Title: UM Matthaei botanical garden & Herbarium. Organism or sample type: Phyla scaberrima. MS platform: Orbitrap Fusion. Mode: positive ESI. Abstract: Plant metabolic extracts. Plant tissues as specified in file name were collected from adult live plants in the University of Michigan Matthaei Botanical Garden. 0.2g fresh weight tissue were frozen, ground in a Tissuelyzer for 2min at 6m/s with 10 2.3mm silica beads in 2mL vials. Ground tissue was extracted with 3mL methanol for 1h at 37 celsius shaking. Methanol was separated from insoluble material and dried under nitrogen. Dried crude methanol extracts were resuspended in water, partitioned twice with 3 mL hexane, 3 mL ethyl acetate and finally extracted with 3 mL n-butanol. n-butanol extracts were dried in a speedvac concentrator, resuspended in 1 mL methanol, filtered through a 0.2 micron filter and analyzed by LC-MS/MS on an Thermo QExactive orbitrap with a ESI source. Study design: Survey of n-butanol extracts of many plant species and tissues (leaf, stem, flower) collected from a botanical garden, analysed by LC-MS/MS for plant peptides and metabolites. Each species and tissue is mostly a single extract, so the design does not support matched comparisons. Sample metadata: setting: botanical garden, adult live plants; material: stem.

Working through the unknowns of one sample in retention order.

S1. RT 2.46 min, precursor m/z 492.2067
1. mz 492.2051 abund 290 C21H34NO12+ (precursor)
2. mz 344.0731 abund 160 C14H16O10+•
3. mz 330.1534 abund 472 C15H24NO7+
4. mz 326.0620 abund 166
5. mz 312.1432 abund 116 C15H22NO6+
6. mz 294.1323 abund 307 C15H20NO5+
7. mz 227.0912 abund 537 C11H15O5+
8. mz 226.1067 abund 161 C11H16NO4+
9. mz 209.0795 abund 101
10. mz 195.0648 abund 441 C10H11O4+
11. mz 183.0650 abund 191 C9H11O4+
12. mz 139.0385 abund 312 C7H7O3+
13. mz 104.0707 abund 1000 C4H10NO2+
14. mz 87.0446 abund 106 C4H7O2+
Annotation: Ion formula probably C21H34NO12+.

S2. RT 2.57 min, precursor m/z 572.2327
1. mz 410.1154 abund 81
2. mz 227.0908 abund 56 C11H15O5+
3. mz 195.0648 abund 45 C10H11O4+
4. mz 166.0860 abund 1000 C9H12NO2+
5. mz 120.0807 abund 532 C8H10N+
Annotation: Ion C26H38NO13+, likely [M+H]+ of C26H37NO13; structure open.

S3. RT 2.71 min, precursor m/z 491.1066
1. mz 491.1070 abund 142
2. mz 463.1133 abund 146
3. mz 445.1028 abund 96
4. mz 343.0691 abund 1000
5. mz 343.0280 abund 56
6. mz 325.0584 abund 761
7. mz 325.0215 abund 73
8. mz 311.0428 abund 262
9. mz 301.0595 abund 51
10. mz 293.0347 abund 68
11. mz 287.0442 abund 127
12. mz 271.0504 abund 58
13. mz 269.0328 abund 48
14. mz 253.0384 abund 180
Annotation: Losses from the precursor: C6H12O6 to 311.0428. Formula candidates: C17H23N4O11S+ (92% of fragment height). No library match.

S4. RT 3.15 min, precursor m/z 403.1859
1. mz 403.1853 abund 1000 C21H27N2O6+ (precursor)
2. mz 385.1755 abund 225 C21H25N2O5+ loss of H2O
3. mz 367.1642 abund 15 C21H23N2O4+ loss of 2 H2O
4. mz 355.1659 abund 19
5. mz 313.1568 abund 15
6. mz 269.1283 abund 20 C16H17N2O2+
7. mz 219.1134 abund 12 C12H15N2O2+
8. mz 217.0970 abund 13 C12H13N2O2+
9. mz 190.0858 abund 135 C11H12NO2+
10. mz 158.8788 abund 9
Annotation: Ion C21H27N2O6+, likely [M+H]+ of C21H26N2O6; structure open.

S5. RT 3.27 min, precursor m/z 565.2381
1. mz 547.2265 abund 525 C27H35N2O10+ loss of H2O
2. mz 529.2173 abund 1000 C27H33N2O9+ loss of 2 H2O
3. mz 385.1758 abund 237 C21H25N2O5+
4. mz 367.1645 abund 793 C21H23N2O4+
5. mz 353.1509 abund 94
6. mz 349.1545 abund 126
7. mz 335.1384 abund 84
8. mz 299.1388 abund 93 C17H19N2O3+
9. mz 297.1230 abund 237 C17H17N2O3+
10. mz 265.1322 abund 241 C17H17N2O+
11. mz 265.0963 abund 232 C16H13N2O2+
12. mz 188.0700 abund 129 C11H10NO2+
13. mz 165.0543 abund 122 C9H9O3+
14. mz 144.0806 abund 114 C10H10N+
Annotation: Ion formula probably C27H37N2O11+.

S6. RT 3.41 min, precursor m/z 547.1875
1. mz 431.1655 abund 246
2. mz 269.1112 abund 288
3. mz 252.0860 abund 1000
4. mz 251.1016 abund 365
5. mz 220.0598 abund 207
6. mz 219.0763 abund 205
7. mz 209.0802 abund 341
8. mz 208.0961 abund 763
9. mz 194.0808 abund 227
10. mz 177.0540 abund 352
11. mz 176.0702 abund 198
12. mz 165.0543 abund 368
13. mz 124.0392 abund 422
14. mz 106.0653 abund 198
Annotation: By mass alone: 124.0392 C6H6NO2+, 106.0653 C7H8N+. Formula: undetermined. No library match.

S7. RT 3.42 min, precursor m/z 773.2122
1. mz 465.1018 abund 237 C21H21O12+
2. mz 369.1800 abund 241
3. mz 303.0491 abund 1000 C15H11O7+
4. mz 85.0288 abund 73 C4H5O2+
5. mz 71.0497 abund 59 C4H7O+
Annotation: Ion C33H41O21+, likely [M+H]+ of C33H40O21; structure open. Likely class: Flavonoids.
Chance of each structure for C33H40O21 [M+H]+: CC1OC(OC2C(Oc3c(-c4ccc(O)c(O)c4)oc4cc(OC5OC(CO)C(O)C(O)C5O)cc(O)c4c3=O)OC(CO)C(O)C2O)C(O)C(O)C1O (8%); CC1OC(OCC2OC(Oc3c(-c4ccc(O)cc4)oc4cc(O)c(OC5OC(CO)C(O)C(O)C5O)c(O)c4c3=O)C(O)C(O)C2O)C(O)C(O)C1O (4%); CC1OC(OCC2OC(Oc3cc(O)c4c(=O)c(OC5OC(CO)C(O)C(O)C5O)c(-c5ccc(O)c(O)c5)oc4c3)C(O)C(O)C2O)C(O)C(O)C1O (3%); something else (85%)

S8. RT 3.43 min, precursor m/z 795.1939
1. mz 795.1945 abund 1000 C33H40NaO21+ (precursor)
2. mz 788.2610 abund 46
3. mz 633.1424 abund 838 C27H30NaO16+
4. mz 425.1454 abund 46
5. mz 391.1631 abund 68
6. mz 375.0991 abund 49
7. mz 331.0987 abund 802 C12H20NaO9+
8. mz 230.8105 abund 50
9. mz 228.0938 abund 51
10. mz 227.0906 abund 159 C11H15O5+
11. mz 195.0651 abund 165 C10H11O4+
12. mz 183.0642 abund 64 C9H11O4+
13. mz 139.0385 abund 71 C7H7O3+
14. mz 70.9407 abund 43
Annotation: Ion C33H40NaO21+, likely [M+Na]+ of C33H40O21; structure open. Likely class: Flavonoids.
Chance of each structure for C33H40O21 [M+Na]+: quercetin 3-rutinoside-7-galactoside, CC1OC(OCC2OC(Oc3c(-c4ccc(O)c(O)c4)oc4cc(OC5OC(CO)C(O)C(O)C5O)cc(O)c4c3=O)C(O)C(O)C2O)C(O)C(O)C1O (15%); CC1OC(Oc2cc(O)c3c(=O)c(OC4OC(CO)C(O)C(O)C4O)c(-c4ccc(O)c(O)c4)oc3c2)C(O)C(O)C1OC1OC(CO)C(O)C(O)C1O (6%); something else (79%)

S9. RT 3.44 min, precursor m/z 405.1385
1. mz 243.0857 abund 145 C11H15O6+
2. mz 229.0702 abund 591 C10H13O6+
3. mz 211.0596 abund 1000 C10H11O5+
4. mz 193.0491 abund 103 C10H9O4+
5. mz 167.0336 abund 345 C8H7O4+
6. mz 151.0387 abund 241 C8H7O3+
7. mz 139.0389 abund 49 C7H7O3+
8. mz 125.0232 abund 61 C6H5O3+
Annotation: Tentatively Kingiside, COC(=O)C1=COC(OC2OC(CO)C(O)C(O)C2O)C2C(C)OC(=O)CC12 or a related isomer (C17H24O11, [M+H]+). Likely class: Organooxygen compounds.
Chance of each structure for C17H24O11 [M+H]+: Kingiside, COC(=O)C1=COC(OC2OC(CO)C(O)C(O)C2O)C2C(C)OC(=O)CC12 (70%); COC(=O)C1=COC(OC2OC(CO)C(O)C(O)C2O)C(C2CO2)C1CC=O (6%); something else (24%)

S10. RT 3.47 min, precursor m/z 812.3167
1. mz 227.0909 abund 1000 C11H15O5+
2. mz 209.0805 abund 230 C11H13O4+
3. mz 195.0649 abund 738 C10H11O4+
4. mz 183.0649 abund 278 C9H11O4+
5. mz 181.0856 abund 130 C10H13O3+
6. mz 177.0543 abund 128 C10H9O3+
7. mz 167.0700 abund 60 C9H11O3+
8. mz 141.0544 abund 79 C7H9O3+
9. mz 139.0387 abund 160 C7H7O3+
10. mz 131.0338 abund 48 C5H7O4+
Annotation: Tentatively COC(=O)C1=COC(OC2OC(COC3CC4C(C(=O)OC)=COC(OC5OC(CO)C(O)C(O)C5O)C4C(C)O3)C(O)C(O)C2O)C2C(C)OC(O)CC12 or a related isomer (C34H50O21, [M+NH4]+). Likely class: Organooxygen compounds.
Chance of each structure for C34H50O21 [M+NH4]+: COC(=O)C1=COC(OC2OC(COC3CC4C(C(=O)OC)=COC(OC5OC(CO)C(O)C(O)C5O)C4C(C)O3)C(O)C(O)C2O)C2C(C)OC(O)CC12 (21%); COC(=O)C1=COC(OC2OC(CO)C(O)C(O)C2O)C2C(C)OC(OC3C(OC4OC=C(C(=O)OC)C5CC(O)OC(C)C45)OC(CO)C(O)C3O)CC12 (in silico) (3%); something else (76%)

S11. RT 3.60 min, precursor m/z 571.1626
1. mz 571.1612 abund 1000 C23H32NaO15+ (precursor)
2. mz 478.9425 abund 37
3. mz 409.1102 abund 597 C17H22NaO10+
4. mz 391.1006 abund 137 C17H20NaO9+
5. mz 230.1113 abund 91
6. mz 229.1079 abund 41
7. mz 200.0513 abund 39
8. mz 183.8520 abund 35
9. mz 180.0735 abund 81
10. mz 179.0698 abund 172 C10H11O3+
11. mz 137.0187 abund 38
Annotation: Ion C23H32NaO15+, likely [M+Na]+ of C23H32O15; structure open.
Chance of each structure for C23H32O15 [M+Na]+: Sibiricose A6, COc1cc(C=CC(=O)OC2C(O)C(CO)OC2(CO)OC2OC(CO)C(O)C(O)C2O)cc(OC)c1O (12%); something else (88%)

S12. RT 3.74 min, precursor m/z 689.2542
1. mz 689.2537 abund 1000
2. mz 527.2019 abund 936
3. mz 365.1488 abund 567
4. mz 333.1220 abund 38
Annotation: Losses from the precursor: C6H10O5 to 527.2019, C12H20O10 to 365.1488. Formula candidates: C33H41N2O14+ (75% of fragment height); C24H51O18P2+ (80% of fragment height). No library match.

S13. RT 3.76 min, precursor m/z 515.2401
1. mz 515.2382 abund 1000 C27H35N2O8+ (precursor)
2. mz 497.2017 abund 75
3. mz 353.1858 abund 304 C21H25N2O3+
4. mz 337.1904 abund 74 C21H25N2O2+
5. mz 335.1751 abund 27 C21H23N2O2+
6. mz 323.1751 abund 99 C20H23N2O2+
7. mz 297.1076 abund 38 C13H17N2O6+
8. mz 291.1507 abund 26
9. mz 265.0814 abund 33 C12H13N2O5+
10. mz 170.0959 abund 48 C12H12N+
11. mz 166.0862 abund 123 C9H12NO2+
12. mz 158.0961 abund 46 C11H12N+
13. mz 97.0286 abund 22 C5H5O2+
14. mz 85.0288 abund 30 C4H5O2+
Annotation: Tentatively CC=C1CN2C3CC1C(COC1OC(CO)C(O)C(O)C1O)(C(=O)OC)C2Cc1c3[nH]c2ccccc12 or a related isomer (C27H34N2O8, [M+H]+).
Chance of each structure for C27H34N2O8 [M+H]+: CC=C1CN2C3CC1C(COC1OC(CO)C(O)C(O)C1O)(C(=O)OC)C2Cc1c3[nH]c2ccccc12 (53%); something else (47%)

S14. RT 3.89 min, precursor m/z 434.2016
1. mz 164.0915 abund 97 C6H14NO4+
2. mz 147.0649 abund 324 C6H11O4+
3. mz 145.0494 abund 48 C6H9O4+
4. mz 129.0545 abund 753 C6H9O3+
5. mz 127.0389 abund 54 C6H7O3+
6. mz 111.0442 abund 56 C6H7O2+
7. mz 97.0287 abund 56 C5H5O2+
8. mz 91.0546 abund 163 C7H7+
9. mz 85.0288 abund 1000 C4H5O2+
10. mz 83.0496 abund 60 C5H7O+
11. mz 75.0446 abund 54 C3H7O2+
12. mz 71.0497 abund 498 C4H7O+
13. mz 57.0342 abund 49 C3H5O+
Annotation: Tentatively CC1OC(OC2C(OCc3ccccc3)OC(CO)C(O)C2O)C(O)C(O)C1O or a related isomer (C19H28O10, [M+NH4]+). Likely class: Organooxygen compounds.
Chance of each structure for C19H28O10 [M+NH4]+: hydrangeifolin I, CC1OC(OCC2OC(OCc3ccccc3)C(O)C(O)C2O)C(O)C(O)C1O (15%); CC1OC(OC2C(OCc3ccccc3)OC(CO)C(O)C2O)C(O)C(O)C1O (12%); something else (73%)

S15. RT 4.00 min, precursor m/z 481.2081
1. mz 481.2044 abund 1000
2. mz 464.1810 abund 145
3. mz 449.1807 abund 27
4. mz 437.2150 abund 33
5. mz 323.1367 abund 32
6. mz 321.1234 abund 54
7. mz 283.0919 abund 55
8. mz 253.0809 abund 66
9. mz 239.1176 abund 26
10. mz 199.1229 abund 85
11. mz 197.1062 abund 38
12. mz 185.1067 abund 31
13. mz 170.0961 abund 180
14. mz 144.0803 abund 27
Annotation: Losses from the precursor: NH3 to 464.1810, CH4O to 449.1807. Formula candidates: C25H29N4O6+ (73% of fragment height). Top candidate: [M+H]+ of C25H28N4O6. Under C25H29N4O6+: peaks explained: 464.1810 C25H26N3O6+, 449.1807 C24H25N4O5+, 321.1234 C19H17N2O3+, 283.0919 C12H15N2O6+, 253.0809 C11H13N2O5+, 239.1176 C15H15N2O+, 199.1229 C13H15N2+, 197.1062 C13H13N2+, 185.1067 C12H13N2+, 170.0961 C12H12N+, 144.0803 C10H10N+. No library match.
